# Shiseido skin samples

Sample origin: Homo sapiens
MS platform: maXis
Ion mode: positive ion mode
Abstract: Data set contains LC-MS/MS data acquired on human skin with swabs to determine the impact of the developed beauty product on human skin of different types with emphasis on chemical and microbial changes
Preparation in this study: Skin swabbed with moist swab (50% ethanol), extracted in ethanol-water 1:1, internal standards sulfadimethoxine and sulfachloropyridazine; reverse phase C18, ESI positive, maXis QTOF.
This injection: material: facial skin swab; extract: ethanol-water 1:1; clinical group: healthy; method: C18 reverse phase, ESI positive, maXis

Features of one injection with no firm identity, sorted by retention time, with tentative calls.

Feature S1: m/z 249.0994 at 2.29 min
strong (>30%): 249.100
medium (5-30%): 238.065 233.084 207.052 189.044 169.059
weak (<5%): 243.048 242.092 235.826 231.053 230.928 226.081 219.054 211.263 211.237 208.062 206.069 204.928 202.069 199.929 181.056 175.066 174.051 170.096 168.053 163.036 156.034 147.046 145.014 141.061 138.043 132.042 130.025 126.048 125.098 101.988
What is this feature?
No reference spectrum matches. Formula: undetermined. Neutral losses: C3H6 to 207.052. Low-mass fragments fit 125.098 C8H13O+.

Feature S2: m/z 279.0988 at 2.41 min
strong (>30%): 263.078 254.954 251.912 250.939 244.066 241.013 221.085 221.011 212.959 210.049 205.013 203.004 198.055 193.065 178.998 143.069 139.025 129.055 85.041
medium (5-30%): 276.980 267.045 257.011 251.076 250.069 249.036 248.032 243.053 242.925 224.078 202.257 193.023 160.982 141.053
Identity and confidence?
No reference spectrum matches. Candidate ion formulas, none certain: C13H15N2O5+ 0.20. Low-mass fragments fit 85.041 C3H5N2O+.

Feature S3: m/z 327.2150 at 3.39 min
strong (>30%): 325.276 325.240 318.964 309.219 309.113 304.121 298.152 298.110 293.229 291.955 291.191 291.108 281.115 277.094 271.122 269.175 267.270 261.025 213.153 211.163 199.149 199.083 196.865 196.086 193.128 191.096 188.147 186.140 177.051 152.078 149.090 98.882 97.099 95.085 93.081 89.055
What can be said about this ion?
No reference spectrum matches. Formula: undetermined. Neutral losses: H2S to 293.229. Low-mass fragments fit 97.099 C7H13+.

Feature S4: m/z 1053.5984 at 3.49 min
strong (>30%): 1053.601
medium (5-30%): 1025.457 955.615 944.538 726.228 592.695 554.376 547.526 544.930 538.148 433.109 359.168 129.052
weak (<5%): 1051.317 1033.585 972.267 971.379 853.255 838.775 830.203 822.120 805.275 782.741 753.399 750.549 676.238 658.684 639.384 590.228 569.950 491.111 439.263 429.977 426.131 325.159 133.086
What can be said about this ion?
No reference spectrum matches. Formula: undetermined. Neutral losses: HF to 1033.585, H3PO4 to 955.615.

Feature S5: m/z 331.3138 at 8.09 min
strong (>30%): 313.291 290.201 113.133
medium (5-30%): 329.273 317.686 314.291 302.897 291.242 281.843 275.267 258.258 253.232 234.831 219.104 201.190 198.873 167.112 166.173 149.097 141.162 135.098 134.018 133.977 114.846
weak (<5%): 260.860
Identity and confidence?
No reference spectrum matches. Formula: undetermined. Low-mass fragments fit 141.162 C10H21+, 113.133 C8H17+.

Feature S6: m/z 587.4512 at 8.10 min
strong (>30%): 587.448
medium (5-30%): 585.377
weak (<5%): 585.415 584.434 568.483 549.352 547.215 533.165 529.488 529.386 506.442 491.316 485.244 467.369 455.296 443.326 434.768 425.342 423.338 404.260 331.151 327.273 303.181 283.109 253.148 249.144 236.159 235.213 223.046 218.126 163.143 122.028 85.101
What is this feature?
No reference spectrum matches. Formula: undetermined. Low-mass fragments fit 163.143 C7H19N2O2+, 85.101 C6H13+.

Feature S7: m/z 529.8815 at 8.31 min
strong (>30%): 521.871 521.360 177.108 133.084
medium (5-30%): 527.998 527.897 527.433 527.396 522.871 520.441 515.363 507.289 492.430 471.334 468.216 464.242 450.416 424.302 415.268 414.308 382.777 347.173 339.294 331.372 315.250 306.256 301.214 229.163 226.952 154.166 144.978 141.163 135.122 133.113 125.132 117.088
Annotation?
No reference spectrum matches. Formula: undetermined. Low-mass fragments fit 141.163 C10H21+, 125.132 C9H17+.

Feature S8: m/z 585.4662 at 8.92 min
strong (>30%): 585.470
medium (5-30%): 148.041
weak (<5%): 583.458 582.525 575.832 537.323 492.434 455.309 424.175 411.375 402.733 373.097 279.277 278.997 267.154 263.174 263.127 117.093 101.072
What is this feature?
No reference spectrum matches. Formula: undetermined. Low-mass fragments fit 117.093 C6H13O2+, 101.072 C4H9N2O+.
